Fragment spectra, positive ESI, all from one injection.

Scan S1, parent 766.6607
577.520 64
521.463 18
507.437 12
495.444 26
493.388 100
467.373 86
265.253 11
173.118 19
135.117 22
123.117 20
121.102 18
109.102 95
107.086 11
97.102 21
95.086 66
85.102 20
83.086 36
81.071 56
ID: Ion formula C46H88NO7+; adduct and structure open. Class: Glycerolipids. Confidence 0.96. RT = 658 s.
Peak assignments: 577.520: C37H69O4+ (loss of C9H19NO3) | 495.444: C31H59O4+ | 467.373: C28H51O5+ | 265.253: C18H33O+ | 173.118: C9H17O3+ | 135.117: C10H15+ | 123.117: C9H15+ | 121.102: C9H13+ | 109.102: C8H13+ | 107.086: C8H11+ | 97.102: C7H13+ | 95.086: C7H11+ | 85.102: C6H13+ | 83.086: C6H11+ | 81.071: C6H9+

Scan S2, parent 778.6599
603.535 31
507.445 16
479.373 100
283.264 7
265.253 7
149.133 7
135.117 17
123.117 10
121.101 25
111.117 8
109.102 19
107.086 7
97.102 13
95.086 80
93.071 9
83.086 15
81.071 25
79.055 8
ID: Tentative composition C47H88NO7+. RT = 654 s.
Peak assignments: 603.535: C39H71O4+ (loss of C8H17NO3) | 507.445: C32H59O4+ | 479.373: C29H51O5+ | 283.264: C18H35O2+ | 265.253: C18H33O+ | 149.133: C11H17+ | 135.117: C10H15+ | 123.117: C9H15+ | 121.101: C9H13+ | 111.117: C8H15+ | 109.102: C8H13+ | 107.086: C8H11+ | 97.102: C7H13+ | 95.086: C7H11+ | 93.071: C7H9+ | 83.086: C6H11+ | 81.071: C6H9+ | 79.055: C6H7+

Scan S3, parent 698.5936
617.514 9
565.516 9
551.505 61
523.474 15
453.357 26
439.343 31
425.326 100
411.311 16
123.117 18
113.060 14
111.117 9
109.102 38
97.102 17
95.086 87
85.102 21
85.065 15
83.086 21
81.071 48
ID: Likely formula C41H76O7 ([M+NH4]+, ion C41H80NO7+). Class: Glycerolipids. Confidence 0.91. RT = 655 s.
Peak assignments: 617.514: C39H69O5+ (loss of C2H11NO2) | 551.505: C35H67O4+ (loss of C6H13NO3) | 523.474: C33H63O4+ (loss of C8H17NO3) | 453.357: C27H49O5+ | 439.343: C26H47O5+ | 425.326: C25H45O5+ | 411.311: C24H43O5+ | 123.117: C9H15+ | 113.060: C6H9O2+ | 111.117: C8H15+ | 109.102: C8H13+ | 97.102: C7H13+ | 95.086: C7H11+ | 85.102: C6H13+ | 85.065: C5H9O+ | 83.086: C6H11+ | 81.071: C6H9+

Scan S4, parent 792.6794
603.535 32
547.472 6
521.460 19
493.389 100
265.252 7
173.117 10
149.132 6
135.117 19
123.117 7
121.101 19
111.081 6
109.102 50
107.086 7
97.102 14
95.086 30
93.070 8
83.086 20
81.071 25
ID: Fragments with one fitting formula: 149.132 C11H17+, 135.117 C10H15+, 123.117 C9H15+, 121.101 C9H13+, 111.081 C7H11O+, 109.102 C8H13+, 107.086 C8H11+, 97.102 C7H13+, 95.086 C7H11+, 93.070 C7H9+, 83.086 C6H11+, 81.071 C6H9+. No formula scored well. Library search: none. RT = 655 s

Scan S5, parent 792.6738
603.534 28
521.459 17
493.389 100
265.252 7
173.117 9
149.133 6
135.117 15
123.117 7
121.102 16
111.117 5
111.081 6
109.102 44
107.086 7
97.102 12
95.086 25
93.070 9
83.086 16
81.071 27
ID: Tentative composition C48H90NO7+. RT = 654 s.
Peak assignments: 603.534: C39H71O4+ (loss of C9H19NO3) | 521.459: C33H61O4+ | 493.389: C30H53O5+ | 173.117: C9H17O3+ | 149.133: C11H17+ | 135.117: C10H15+ | 123.117: C9H15+ | 121.102: C9H13+ | 111.117: C8H15+ | 111.081: C7H11O+ | 109.102: C8H13+ | 107.086: C8H11+ | 97.102: C7H13+ | 95.086: C7H11+ | 93.070: C7H9+ | 83.086: C6H11+ | 81.071: C6H9+

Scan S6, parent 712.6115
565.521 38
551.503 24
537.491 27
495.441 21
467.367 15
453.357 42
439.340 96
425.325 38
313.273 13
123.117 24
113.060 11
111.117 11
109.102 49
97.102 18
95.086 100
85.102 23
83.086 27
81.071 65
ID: Tentative composition C42H82NO7+. RT = 659 s.
Peak assignments: 565.521: C36H69O4+ (loss of C6H13NO3) | 537.491: C34H65O4+ (loss of C8H17NO3) | 495.441: C31H59O4+ | 123.117: C9H15+ | 113.060: C6H9O2+ | 111.117: C8H15+ | 109.102: C8H13+ | 97.102: C7H13+ | 95.086: C7H11+ | 85.102: C6H13+ | 83.086: C6H11+ | 81.071: C6H9+

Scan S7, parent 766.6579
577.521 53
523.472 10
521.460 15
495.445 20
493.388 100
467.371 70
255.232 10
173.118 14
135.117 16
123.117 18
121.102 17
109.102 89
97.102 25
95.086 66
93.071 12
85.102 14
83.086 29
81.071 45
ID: Ion formula C46H88NO7+; adduct and structure open. Class: Glycerolipids. Confidence 0.96. RT = 653 s.
Peak assignments: 577.521: C37H69O4+ (loss of C9H19NO3) | 523.472: C33H63O4+ | 521.460: C33H61O4+ | 255.232: C16H31O2+ | 173.118: C9H17O3+ | 135.117: C10H15+ | 123.117: C9H15+ | 121.102: C9H13+ | 109.102: C8H13+ | 97.102: C7H13+ | 95.086: C7H11+ | 93.071: C7H9+ | 85.102: C6H13+ | 83.086: C6H11+ | 81.071: C6H9+

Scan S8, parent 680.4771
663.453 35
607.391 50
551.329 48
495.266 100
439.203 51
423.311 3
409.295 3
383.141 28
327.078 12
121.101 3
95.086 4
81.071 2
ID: [M+NH4]+ of C42H63O4P, probably Tris(2,4-di-tert-butylphenyl)phosphate, CC(C)(C)c1ccc(OP(=O)(Oc2ccc(C(C)(C)C)cc2C(C)(C)C)Oc2ccc(C(C)(C)C)cc2C(C)(C)C)c(C(C)(C)C)c1. Confidence 0.83. RT = 655 s.
Chance of each structure for C42H63O4P [M+NH4]+: Tris(2,4-di-tert-butylphenyl)phosphate, CC(C)(C)c1ccc(OP(=O)(Oc2ccc(C(C)(C)C)cc2C(C)(C)C)Oc2ccc(C(C)(C)C)cc2C(C)(C)C)c(C(C)(C)C)c1 (0.83) | something else (0.17)
Peak assignments: 663.453: C42H64O4P+ (loss of NH3) | 607.391: C38H56O4P+ (loss of C4H11N) | 551.329: C34H48O4P+ (loss of C8H19N) | 495.266: C30H40O4P+ (loss of C12H27N) | 439.203: C26H32O4P+ | 383.141: C22H24O4P+ | 327.078: C18H16O4P+

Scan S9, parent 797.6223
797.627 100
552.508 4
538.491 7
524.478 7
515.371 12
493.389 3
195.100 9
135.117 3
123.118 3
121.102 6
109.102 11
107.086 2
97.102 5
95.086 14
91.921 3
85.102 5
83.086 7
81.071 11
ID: Tentative composition C48H86NaO7+. RT = 659 s.
Peak assignments: 797.627: precursor | 515.371: C30H52NaO5+ | 195.100: C9H16NaO3+ | 135.117: C10H15+ | 123.118: C9H15+ | 121.102: C9H13+ | 109.102: C8H13+ | 107.086: C8H11+ | 97.102: C7H13+ | 95.086: C7H11+ | 85.102: C6H13+ | 83.086: C6H11+ | 81.071: C6H9+

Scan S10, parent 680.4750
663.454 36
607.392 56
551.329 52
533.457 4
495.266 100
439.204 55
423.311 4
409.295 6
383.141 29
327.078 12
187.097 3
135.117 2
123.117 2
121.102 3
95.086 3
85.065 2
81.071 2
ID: Tentative composition C36H67NNaO9+. This ion alone may not settle the call. Some main peaks are unassigned, so the spectrum may be mixed. RT = 658 s

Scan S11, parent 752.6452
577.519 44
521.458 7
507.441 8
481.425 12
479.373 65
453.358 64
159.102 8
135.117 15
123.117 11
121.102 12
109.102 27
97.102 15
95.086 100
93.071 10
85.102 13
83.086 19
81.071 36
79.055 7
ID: Tentative composition C45H86NO7+. RT = 654 s.
Peak assignments: 577.519: C37H69O4+ (loss of C8H17NO3) | 521.458: C33H61O4+ | 507.441: C32H59O4+ | 479.373: C29H51O5+ | 453.358: C27H49O5+ | 159.102: C8H15O3+ | 135.117: C10H15+ | 123.117: C9H15+ | 121.102: C9H13+ | 109.102: C8H13+ | 97.102: C7H13+ | 95.086: C7H11+ | 93.071: C7H9+ | 85.102: C6H13+ | 83.086: C6H11+ | 81.071: C6H9+ | 79.055: C6H7+

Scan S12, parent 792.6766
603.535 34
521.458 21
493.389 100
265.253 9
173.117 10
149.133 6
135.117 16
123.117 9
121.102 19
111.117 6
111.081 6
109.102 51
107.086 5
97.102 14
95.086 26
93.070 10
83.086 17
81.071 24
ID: Fragments with one fitting formula: 149.133 C11H17+, 135.117 C10H15+, 123.117 C9H15+, 121.102 C9H13+, 111.117 C8H15+, 111.081 C7H11O+, 109.102 C8H13+, 107.086 C8H11+, 97.102 C7H13+, 95.086 C7H11+, 93.070 C7H9+, 83.086 C6H11+, 81.071 C6H9+. No formula scored well. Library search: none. RT = 656 s

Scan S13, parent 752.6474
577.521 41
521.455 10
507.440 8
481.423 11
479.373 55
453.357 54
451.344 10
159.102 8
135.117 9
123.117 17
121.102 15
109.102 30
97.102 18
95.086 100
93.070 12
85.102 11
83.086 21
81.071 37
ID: Fragments with one fitting formula: 135.117 C10H15+, 123.117 C9H15+, 121.102 C9H13+, 109.102 C8H13+, 97.102 C7H13+, 95.086 C7H11+, 93.070 C7H9+, 85.102 C6H13+, 83.086 C6H11+, 81.071 C6H9+. No formula scored well. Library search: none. RT = 656 s

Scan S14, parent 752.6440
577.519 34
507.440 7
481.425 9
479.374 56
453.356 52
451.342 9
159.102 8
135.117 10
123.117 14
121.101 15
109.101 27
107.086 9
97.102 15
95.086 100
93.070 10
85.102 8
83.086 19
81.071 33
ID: Tentative composition C45H86NO7+. RT = 658 s.
Peak assignments: 577.519: C37H69O4+ (loss of C8H17NO3) | 507.440: C32H59O4+ | 481.425: C30H57O4+ | 479.374: C29H51O5+ | 451.342: C27H47O5+ | 159.102: C8H15O3+ | 135.117: C10H15+ | 123.117: C9H15+ | 121.101: C9H13+ | 109.101: C8H13+ | 107.086: C8H11+ | 97.102: C7H13+ | 95.086: C7H11+ | 93.070: C7H9+ | 85.102: C6H13+ | 83.086: C6H11+ | 81.071: C6H9+

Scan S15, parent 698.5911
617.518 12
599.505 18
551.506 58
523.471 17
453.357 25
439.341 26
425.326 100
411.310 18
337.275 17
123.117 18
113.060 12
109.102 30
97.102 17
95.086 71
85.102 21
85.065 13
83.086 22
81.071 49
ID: Likely formula C41H76O7 ([M+NH4]+, ion C41H80NO7+). Confidence 0.90. RT = 656 s.
Peak assignments: 617.518: C39H69O5+ (loss of C2H11NO2) | 599.505: C39H67O4+ (loss of C2H13NO3) | 551.506: C35H67O4+ (loss of C6H13NO3) | 453.357: C27H49O5+ | 425.326: C25H45O5+ | 411.310: C24H43O5+ | 337.275: C21H37O3+ | 123.117: C9H15+ | 113.060: C6H9O2+ | 109.102: C8H13+ | 97.102: C7H13+ | 95.086: C7H11+ | 85.102: C6H13+ | 85.065: C5H9O+ | 83.086: C6H11+ | 81.071: C6H9+

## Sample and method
MS platform: Q Exactive
Study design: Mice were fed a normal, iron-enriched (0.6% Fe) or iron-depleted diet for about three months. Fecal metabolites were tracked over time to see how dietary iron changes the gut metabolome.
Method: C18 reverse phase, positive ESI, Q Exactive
Run type: blank
Study: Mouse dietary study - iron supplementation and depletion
